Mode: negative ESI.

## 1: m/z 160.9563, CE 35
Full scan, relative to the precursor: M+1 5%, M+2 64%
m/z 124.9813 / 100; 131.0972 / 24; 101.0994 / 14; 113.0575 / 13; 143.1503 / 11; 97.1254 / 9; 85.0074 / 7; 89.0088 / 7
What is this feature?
Reads as inorganic or metal-containing ion. This scan alone may not settle the call. Estimated probability 0.78. RT = 43.4 min

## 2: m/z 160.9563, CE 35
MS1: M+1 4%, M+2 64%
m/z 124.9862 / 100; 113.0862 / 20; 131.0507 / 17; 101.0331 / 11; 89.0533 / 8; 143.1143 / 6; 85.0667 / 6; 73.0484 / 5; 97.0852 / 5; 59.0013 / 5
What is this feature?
Composition C6H3Cl2O-; not identified further. This scan alone may not settle the call. Some main peaks are unassigned, so the spectrum may be mixed. RT = 43.4 min

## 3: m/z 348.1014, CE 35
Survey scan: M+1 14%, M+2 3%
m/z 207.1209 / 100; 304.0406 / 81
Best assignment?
Tentative composition C16H18N3O4S-. This scan alone may not settle the call. Some main peaks are unassigned, so the spectrum may be mixed. RT = 43.4 min

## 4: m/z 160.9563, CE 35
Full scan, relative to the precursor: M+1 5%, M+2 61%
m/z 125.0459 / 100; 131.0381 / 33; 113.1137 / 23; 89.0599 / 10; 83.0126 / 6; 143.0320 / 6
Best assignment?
Composition C6H3Cl2O-; not identified further. This scan alone may not settle the call. Some main peaks are unassigned, so the spectrum may be mixed. RT = 43.4 min

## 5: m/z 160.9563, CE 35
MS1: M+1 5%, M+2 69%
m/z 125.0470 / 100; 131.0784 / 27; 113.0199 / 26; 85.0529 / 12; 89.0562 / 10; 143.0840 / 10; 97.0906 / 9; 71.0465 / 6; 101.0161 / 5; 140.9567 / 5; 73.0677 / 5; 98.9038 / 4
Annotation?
Composition C6H3Cl2O-; not identified further. This scan alone may not settle the call. Some main peaks are unassigned, so the spectrum may be mixed. RT = 43.5 min

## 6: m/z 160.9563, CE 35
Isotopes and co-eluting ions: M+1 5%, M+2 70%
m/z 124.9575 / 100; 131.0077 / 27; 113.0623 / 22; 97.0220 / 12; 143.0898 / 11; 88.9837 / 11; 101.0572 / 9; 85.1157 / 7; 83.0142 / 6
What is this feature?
Composition C6H3Cl2O-; not identified further. This scan alone may not settle the call. RT = 43.5 min

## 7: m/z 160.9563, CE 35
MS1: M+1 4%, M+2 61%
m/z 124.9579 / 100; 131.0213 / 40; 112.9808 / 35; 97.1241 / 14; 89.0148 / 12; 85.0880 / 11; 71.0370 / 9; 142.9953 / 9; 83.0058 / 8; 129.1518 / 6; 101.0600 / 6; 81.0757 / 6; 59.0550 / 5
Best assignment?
Composition C6H3Cl2O-; not identified further. This scan alone may not settle the call. RT = 43.5 min

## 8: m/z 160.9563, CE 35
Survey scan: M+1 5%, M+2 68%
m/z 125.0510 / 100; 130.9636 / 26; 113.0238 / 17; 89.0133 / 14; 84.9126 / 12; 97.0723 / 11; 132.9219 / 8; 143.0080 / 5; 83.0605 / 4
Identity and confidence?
Composition C6H3Cl2O-; not identified further. This scan alone may not settle the call. Some main peaks are unassigned, so the spectrum may be mixed. RT = 43.6 min

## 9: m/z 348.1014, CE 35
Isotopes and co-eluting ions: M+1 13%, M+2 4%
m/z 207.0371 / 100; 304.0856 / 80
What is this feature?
[M-H]- of C16H19N3O4S; a weak lead is Ampicillin, CC1(C)SC2C(NC(=O)C(N)c3ccccc3)C(=O)N2C1C(=O)O or something close to it. This scan alone may not settle the call. Estimated probability 0.54. RT = 43.6 min.
Possible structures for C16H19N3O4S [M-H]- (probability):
  54% Ampicillin, CC1(C)SC2C(NC(=O)C(N)c3ccccc3)C(=O)N2C1C(=O)O
  4% Penicillin T, CC1(C)SC2C(NC(=O)Cc3ccc(N)cc3)C(=O)N2C1C(=O)O
  42% none of these

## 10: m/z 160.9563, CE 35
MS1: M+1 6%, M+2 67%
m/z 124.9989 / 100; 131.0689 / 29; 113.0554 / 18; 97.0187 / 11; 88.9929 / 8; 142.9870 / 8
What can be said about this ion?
Composition C6H3Cl2O-; not identified further. This scan alone may not settle the call. Some main peaks are unassigned, so the spectrum may be mixed. RT = 43.6 min

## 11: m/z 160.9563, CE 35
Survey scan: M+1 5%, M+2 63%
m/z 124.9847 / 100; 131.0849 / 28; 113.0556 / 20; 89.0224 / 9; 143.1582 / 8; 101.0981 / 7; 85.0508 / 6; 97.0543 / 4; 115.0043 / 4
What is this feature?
Composition C6H3Cl2O-; not identified further. This scan alone may not settle the call. Some main peaks are unassigned, so the spectrum may be mixed. RT = 43.6 min

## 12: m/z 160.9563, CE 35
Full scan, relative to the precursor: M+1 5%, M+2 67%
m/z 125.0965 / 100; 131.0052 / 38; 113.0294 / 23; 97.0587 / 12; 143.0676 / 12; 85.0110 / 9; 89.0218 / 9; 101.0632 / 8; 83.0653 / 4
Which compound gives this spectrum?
Composition C6H3Cl2O-; not identified further. This scan alone may not settle the call. Some main peaks are unassigned, so the spectrum may be mixed. RT = 43.7 min

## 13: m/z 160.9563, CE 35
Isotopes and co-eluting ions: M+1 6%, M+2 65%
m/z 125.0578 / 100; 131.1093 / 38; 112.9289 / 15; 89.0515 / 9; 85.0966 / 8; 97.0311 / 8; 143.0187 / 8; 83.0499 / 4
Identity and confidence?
Composition C6H3Cl2O-; not identified further. This scan alone may not settle the call. Some main peaks are unassigned, so the spectrum may be mixed. RT = 43.7 min

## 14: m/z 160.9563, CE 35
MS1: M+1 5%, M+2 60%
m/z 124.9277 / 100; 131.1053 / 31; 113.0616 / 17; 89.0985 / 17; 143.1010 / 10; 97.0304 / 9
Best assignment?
Composition C6H3Cl2O-; not identified further. This scan alone may not settle the call. Some main peaks are unassigned, so the spectrum may be mixed. RT = 43.7 min

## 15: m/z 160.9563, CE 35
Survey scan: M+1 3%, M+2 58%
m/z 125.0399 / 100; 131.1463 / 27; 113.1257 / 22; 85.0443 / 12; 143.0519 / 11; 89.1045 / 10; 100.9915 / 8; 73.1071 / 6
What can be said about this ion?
Composition C6H3Cl2O-; not identified further. This scan alone may not settle the call. Some main peaks are unassigned, so the spectrum may be mixed. RT = 43.8 min

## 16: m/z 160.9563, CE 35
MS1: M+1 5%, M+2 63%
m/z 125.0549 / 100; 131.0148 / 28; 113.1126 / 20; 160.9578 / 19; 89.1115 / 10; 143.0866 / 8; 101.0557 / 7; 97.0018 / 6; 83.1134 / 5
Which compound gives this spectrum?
Composition C6H3Cl2O-; not identified further. This scan alone may not settle the call. Some main peaks are unassigned, so the spectrum may be mixed. RT = 43.8 min

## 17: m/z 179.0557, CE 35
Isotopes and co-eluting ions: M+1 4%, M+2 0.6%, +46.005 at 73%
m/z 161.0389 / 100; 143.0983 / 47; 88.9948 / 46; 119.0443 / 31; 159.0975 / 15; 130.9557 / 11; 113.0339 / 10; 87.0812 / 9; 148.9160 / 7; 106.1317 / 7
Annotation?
Tentative composition C6H11O6-. Another ion of the same compound would help confirm this. Some main peaks are unassigned, so the spectrum may be mixed. RT = 43.8 min

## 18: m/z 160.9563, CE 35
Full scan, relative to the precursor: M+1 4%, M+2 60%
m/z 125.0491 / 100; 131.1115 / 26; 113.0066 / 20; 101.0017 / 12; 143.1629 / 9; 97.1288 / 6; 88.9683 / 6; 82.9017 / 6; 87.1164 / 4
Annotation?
Composition C6H3Cl2O-; not identified further. This scan alone may not settle the call. Some main peaks are unassigned, so the spectrum may be mixed. RT = 43.8 min

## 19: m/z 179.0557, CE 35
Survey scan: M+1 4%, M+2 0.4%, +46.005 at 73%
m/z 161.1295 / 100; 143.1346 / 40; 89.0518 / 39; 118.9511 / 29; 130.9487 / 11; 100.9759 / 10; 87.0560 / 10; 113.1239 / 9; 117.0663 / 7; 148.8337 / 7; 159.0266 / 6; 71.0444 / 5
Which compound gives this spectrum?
Tentative composition C6H11O6-. Another ion of the same compound would help confirm this. Some main peaks are unassigned, so the spectrum may be mixed. RT = 43.8 min

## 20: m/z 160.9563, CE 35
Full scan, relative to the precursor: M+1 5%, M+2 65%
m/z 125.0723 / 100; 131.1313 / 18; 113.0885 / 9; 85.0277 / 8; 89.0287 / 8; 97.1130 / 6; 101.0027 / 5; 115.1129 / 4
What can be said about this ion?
Tentative composition C6H3Cl2O-. This scan alone may not settle the call. Some main peaks are unassigned, so the spectrum may be mixed. RT = 43.9 min

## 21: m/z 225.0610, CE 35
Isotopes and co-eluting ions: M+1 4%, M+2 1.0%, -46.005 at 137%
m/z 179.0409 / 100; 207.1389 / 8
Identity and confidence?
Tentative composition C7H13O8-. This scan alone may not settle the call. Some main peaks are unassigned, so the spectrum may be mixed. RT = 43.9 min

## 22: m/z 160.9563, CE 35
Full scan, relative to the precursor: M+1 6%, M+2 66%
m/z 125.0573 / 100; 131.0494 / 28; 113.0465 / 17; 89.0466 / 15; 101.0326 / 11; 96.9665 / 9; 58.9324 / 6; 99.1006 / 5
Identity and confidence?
Tentative composition C6H3Cl2O-. This scan alone may not settle the call. Some main peaks are unassigned, so the spectrum may be mixed. RT = 43.9 min

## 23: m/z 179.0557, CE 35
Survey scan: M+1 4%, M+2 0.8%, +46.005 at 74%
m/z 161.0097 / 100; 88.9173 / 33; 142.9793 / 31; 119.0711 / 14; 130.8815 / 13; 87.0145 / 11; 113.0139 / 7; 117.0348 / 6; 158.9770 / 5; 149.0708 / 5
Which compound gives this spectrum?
Tentative composition C6H11O6-. Another ion of the same compound would help confirm this. Some main peaks are unassigned, so the spectrum may be mixed. RT = 43.9 min

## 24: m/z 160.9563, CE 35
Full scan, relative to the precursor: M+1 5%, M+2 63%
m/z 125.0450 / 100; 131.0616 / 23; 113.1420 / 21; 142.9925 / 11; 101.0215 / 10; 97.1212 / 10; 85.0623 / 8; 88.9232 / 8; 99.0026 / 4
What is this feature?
Tentative composition C6H3Cl2O-. This scan alone may not settle the call. Some main peaks are unassigned, so the spectrum may be mixed. RT = 43.9 min

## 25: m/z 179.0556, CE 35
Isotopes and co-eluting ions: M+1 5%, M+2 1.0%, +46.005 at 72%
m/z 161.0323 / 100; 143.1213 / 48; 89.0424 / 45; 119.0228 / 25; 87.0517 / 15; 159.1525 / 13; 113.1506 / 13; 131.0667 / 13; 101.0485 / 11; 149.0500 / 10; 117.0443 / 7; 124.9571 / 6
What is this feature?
Tentative composition C6H11O6-. Another ion of the same compound would help confirm this. Some main peaks are unassigned, so the spectrum may be mixed. RT = 43.9 min

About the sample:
Listed for the study as a whole: Jatropha curcas, blank sample
Mass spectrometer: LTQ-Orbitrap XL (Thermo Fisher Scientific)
Sample metadata: dev stage: stage 3; tissue: fruit; isolate: KDRI2022_SE15_JC0003; organism: Jatropha curcas
Dataset: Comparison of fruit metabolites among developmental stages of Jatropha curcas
